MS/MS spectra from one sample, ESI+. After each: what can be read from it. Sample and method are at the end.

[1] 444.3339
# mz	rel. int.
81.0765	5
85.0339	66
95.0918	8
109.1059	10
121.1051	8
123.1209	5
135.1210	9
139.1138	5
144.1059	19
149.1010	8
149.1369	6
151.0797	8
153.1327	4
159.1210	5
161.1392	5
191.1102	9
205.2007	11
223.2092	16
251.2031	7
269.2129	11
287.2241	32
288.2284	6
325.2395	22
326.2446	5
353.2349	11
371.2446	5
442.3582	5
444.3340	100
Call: Ion formula probably C24H46NO6+. Observed at 360 s.

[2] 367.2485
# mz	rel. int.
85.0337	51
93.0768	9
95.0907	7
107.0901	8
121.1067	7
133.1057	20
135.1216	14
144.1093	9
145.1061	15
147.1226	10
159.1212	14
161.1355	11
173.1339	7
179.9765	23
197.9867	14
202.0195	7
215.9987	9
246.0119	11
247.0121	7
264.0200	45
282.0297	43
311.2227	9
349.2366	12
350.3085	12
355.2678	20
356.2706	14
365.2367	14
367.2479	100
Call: Ion formula probably C21H35O5+. Much of the strong signal is not assigned to this ion. Observed at 361 s.

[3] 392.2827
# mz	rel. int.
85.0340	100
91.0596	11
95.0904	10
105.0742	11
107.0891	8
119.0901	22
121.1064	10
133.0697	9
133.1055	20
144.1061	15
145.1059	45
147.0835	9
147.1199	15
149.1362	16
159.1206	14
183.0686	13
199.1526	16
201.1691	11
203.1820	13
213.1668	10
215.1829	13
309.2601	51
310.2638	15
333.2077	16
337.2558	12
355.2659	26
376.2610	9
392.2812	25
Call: Ion formula probably C23H38NO4+. A better scan would help confirm this. Much of the strong signal is not assigned to this ion. Observed at 362 s.

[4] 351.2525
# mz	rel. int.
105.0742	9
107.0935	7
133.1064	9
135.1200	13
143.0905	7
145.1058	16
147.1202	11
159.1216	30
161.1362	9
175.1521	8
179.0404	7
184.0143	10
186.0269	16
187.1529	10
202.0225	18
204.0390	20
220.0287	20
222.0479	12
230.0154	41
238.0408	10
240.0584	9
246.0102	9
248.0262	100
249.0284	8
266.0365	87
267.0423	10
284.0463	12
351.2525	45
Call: Ion formula probably C21H35O4+. This spectrum alone may not be enough to confirm it. Much of the strong signal is not assigned to this ion. Observed at 362 s.

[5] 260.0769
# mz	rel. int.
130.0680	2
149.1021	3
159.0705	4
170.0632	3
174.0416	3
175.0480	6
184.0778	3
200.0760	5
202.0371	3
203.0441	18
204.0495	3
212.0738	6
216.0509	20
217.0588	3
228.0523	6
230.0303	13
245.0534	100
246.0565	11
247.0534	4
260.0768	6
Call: Formula candidates: C10H14NO7+, score 0.66. Top candidate: [M+H]+ of C10H13NO7. Assuming C10H14NO7+: main product ions: 230.0303 C8H8NO7+, 228.0523 C9H10NO6+, 216.0509 C8H10NO6+. Observed at 363 s.

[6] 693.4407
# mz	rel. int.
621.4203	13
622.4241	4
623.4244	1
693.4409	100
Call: C33H66NaO13+; most likely C33H66O13 as [M+Na]+. No structure assigned. This ion alone may not settle the call. (p = 0.87). Observed at 364 s.

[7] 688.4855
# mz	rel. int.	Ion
103.0805	14
115.0823	2
117.0955	9
131.0748	100
132.0801	7
175.1374	8
189.1160	11	C12H15NO+•
219.1646	2
233.1782	2
247.1549	4	C12H23O5+
301.1595	2
357.2802	3
621.4185	74
622.4150	4
688.4823	6	C33H70NO13+ precursor
Call: The ion is C33H70NO13+. A better scan would help confirm this. (p = 0.96). Observed at 366 s.

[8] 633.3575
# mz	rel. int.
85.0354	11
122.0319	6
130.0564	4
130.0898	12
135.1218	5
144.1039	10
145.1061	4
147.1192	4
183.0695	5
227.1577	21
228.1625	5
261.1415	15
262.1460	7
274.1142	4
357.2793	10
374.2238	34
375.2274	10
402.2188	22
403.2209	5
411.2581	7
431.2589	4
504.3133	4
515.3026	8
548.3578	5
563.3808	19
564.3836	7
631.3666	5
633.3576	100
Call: Neutral losses: C5H7NO3 to 504.3133. Small ions: 144.1039 C7H14NO2+. Observed at 366 s.

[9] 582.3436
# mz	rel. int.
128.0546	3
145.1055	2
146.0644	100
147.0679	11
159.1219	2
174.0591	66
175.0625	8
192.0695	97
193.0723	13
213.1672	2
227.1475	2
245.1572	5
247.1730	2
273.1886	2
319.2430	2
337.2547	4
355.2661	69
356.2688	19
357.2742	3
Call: The ion is C34H48NO7+. A better scan would help confirm this. Much of the strong signal is not assigned to this ion. Observed at 375 s.

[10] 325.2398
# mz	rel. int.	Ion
69.0764	5
85.0335	4
95.0911	10
107.0885	8
109.1063	5
111.0501	6
119.0911	6
121.1059	6
123.0472	12
139.0809	6
139.1167	6
149.1392	4
153.0957	25
154.1001	6
155.1116	19
183.1431	7
191.1418	5
195.1422	25
196.1494	8
197.1534	5	C12H21O2+
209.1575	10
223.1726	7
251.2428	7
279.1881	5
279.2350	100	C18H31O2+
280.2390	12
307.2306	45	C19H31O3+
308.2296	5
Call: Ion formula probably C19H33O4+. (p = 0.74). Observed at 378 s.

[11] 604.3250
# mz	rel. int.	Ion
146.0641	3
174.0592	2
192.0692	6
214.0512	100	C12H8NO3+
215.0545	12
355.2649	5
357.2807	4
413.2679	36	C24H38NaO4+
414.2725	11
431.2832	3
604.3257	87	C34H47NNaO7+ precursor
Call: Ion formula probably C34H47NNaO7+. (p = 0.64). Observed at 379 s.
Chance of each structure for C34H47NO7 [M+Na]+: CC(CCC(=O)O)C1CCC2C3C(O)CC4CC(OC(=O)CC5C(=O)Nc6ccccc65)CCC4(C)C3CC(O)C12C (in silico) (23%); other (77%)

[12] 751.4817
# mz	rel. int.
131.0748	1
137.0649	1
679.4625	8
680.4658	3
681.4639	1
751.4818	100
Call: Ion formula probably C36H72NaO14+. This ion alone may not settle the call. (p = 0.75). Observed at 380 s.

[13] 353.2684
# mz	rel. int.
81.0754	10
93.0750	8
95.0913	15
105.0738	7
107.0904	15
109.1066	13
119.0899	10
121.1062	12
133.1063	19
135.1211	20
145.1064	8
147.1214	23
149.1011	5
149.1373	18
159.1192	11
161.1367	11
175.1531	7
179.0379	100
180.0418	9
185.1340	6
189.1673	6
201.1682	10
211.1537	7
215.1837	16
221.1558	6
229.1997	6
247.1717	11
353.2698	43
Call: Ion formula probably C21H37O4+. A better scan would help confirm this. Much of the strong signal is not assigned to this ion. Observed at 385 s.

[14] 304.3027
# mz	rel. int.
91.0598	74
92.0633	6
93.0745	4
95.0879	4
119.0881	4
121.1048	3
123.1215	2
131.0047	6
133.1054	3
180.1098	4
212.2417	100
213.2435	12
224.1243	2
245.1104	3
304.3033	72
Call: The ion is C21H38N+. A better scan would help confirm this. Much of the strong signal is not assigned to this ion. Observed at 388 s.

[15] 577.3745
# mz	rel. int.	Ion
95.0911	5
97.0701	13
109.0695	20
123.0842	4
141.0228	50
147.1208	5
149.1015	5
149.1370	4
159.0330	13
159.1216	4
161.1368	6
175.1535	5
203.1469	7
217.1609	5	C15H21O+
231.1788	5
253.1980	7	C19H25+
257.1934	21	C18H25O+
258.1982	4
271.2086	16	C19H27O+
272.2122	5
299.2405	4
365.3225	16	C27H41+
366.3260	4
383.3333	100	C27H43O+
384.3361	34
385.3411	4
401.3433	30	C27H45O2+
402.3468	8
Call: C33H53O8+; most likely C33H52O8 as [M+H]+. No structure assigned. (p = 0.87). Observed at 393 s.

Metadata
Species: Mus musculus
Acquired on: impact
Sample: latitude and longitude as deposited: 32.84 N, 117.26 W; extract: 50% methanol; infection phase: post; method: LC-MS C18 positive ESI, maXis Impact; time: day 35 post-infection; treatment: Trypanosoma cruzi infection (CL+Luc); health: Chagas disease (infected); material: feces
Accession: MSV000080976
